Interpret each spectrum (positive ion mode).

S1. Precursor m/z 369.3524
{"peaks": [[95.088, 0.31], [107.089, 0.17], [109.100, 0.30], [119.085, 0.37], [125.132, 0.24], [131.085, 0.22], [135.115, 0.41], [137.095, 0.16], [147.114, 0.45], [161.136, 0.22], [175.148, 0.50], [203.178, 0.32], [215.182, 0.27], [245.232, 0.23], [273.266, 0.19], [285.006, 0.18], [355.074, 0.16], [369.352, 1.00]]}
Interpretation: Ion formula C27H45+; adduct and structure open. Some main peaks are unassigned, so the spectrum may be mixed. Observed at 587 s.

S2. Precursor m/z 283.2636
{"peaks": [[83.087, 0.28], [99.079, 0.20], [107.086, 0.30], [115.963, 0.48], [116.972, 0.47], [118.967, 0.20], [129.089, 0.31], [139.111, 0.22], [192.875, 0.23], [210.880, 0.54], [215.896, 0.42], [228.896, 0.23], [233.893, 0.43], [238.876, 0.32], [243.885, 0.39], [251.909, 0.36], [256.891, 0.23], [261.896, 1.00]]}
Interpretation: Tentative composition C18H35O2+. Some main peaks are unassigned, so the spectrum may be mixed. Observed at 591 s.

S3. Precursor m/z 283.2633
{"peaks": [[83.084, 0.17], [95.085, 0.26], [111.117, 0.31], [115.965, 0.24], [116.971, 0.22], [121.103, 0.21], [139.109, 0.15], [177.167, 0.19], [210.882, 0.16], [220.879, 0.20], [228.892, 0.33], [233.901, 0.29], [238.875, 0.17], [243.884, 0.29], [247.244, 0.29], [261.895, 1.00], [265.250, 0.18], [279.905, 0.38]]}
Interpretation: Ion formula C18H35O2+; adduct and structure open. Some main peaks are unassigned, so the spectrum may be mixed. Observed at 591 s.

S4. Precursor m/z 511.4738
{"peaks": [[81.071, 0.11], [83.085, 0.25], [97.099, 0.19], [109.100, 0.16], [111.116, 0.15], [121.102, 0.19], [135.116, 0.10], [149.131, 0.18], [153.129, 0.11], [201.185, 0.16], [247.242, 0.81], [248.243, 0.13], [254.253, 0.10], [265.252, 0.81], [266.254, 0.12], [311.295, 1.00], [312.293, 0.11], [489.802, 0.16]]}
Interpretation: Ion formula C32H63O4+; adduct and structure open. Likely class: Fatty Acyls. Confidence 0.94. Observed at 593 s.
Fragment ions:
  81.071 C6H9+
  83.085 C6H11+
  109.100 C8H13+
  111.116 C8H15+
  121.102 C9H13+
  135.116 C10H15+
  149.131 C11H17+
  201.185 C12H25O2+
  247.242 C18H31+
  265.252 C18H33O+

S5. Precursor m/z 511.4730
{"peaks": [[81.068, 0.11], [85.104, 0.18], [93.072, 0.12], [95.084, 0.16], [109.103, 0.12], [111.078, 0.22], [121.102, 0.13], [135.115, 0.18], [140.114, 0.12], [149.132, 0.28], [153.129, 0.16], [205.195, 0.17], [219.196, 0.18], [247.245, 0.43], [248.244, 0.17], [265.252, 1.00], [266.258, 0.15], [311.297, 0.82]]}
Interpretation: Tentative composition C32H63O4+. A better scan would help confirm this. Observed at 594 s.

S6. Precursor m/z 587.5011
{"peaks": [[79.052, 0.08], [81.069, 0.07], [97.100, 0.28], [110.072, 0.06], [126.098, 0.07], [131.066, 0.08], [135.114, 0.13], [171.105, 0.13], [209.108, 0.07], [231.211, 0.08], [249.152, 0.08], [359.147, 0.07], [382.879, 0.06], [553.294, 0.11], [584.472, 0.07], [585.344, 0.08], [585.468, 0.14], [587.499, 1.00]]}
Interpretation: Tentative composition C38H67O4+. A better scan would help confirm this. Observed at 595 s.

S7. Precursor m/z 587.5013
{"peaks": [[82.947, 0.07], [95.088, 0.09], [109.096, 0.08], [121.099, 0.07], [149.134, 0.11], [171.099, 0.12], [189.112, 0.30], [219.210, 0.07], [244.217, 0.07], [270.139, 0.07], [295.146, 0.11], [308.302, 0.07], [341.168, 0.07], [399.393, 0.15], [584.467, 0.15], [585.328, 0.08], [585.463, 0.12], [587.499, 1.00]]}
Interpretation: Tentative composition C38H67O4+. A better scan would help confirm this. Observed at 598 s.

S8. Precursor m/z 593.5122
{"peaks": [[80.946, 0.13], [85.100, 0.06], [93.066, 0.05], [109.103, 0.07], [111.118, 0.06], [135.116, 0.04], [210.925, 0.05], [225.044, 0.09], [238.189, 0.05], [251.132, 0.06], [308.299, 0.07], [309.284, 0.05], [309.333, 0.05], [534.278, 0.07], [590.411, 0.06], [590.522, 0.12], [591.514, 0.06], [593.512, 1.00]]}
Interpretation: Small ions: 135.116 C10H15+. Observed at 599 s.

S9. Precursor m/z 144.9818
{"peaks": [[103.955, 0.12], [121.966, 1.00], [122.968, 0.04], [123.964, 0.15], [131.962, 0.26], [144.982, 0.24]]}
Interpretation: Reads as inorganic or metal-containing ion. Confidence 0.80. Observed at 599 s.

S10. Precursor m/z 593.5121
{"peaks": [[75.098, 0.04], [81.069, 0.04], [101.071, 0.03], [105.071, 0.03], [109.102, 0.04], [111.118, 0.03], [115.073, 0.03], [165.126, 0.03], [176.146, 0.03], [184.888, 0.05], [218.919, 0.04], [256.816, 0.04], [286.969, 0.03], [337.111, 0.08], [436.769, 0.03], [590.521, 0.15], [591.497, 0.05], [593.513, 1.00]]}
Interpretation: Small ions: 101.071 C4H9N2O+, 81.069 C6H9+. Observed at 601 s.

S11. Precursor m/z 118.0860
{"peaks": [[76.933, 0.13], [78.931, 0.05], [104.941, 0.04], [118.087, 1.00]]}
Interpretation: Tentative composition C5H12NO2+. Observed at 601 s.

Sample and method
Organism or sample type: Homo sapiens
MS platform: maXis
Material: stool
Recent antibiotic use: <1 week
Extract: ethanol extraction
Dataset: CMI - UVA Fecal Metabolomics 10.11.2018
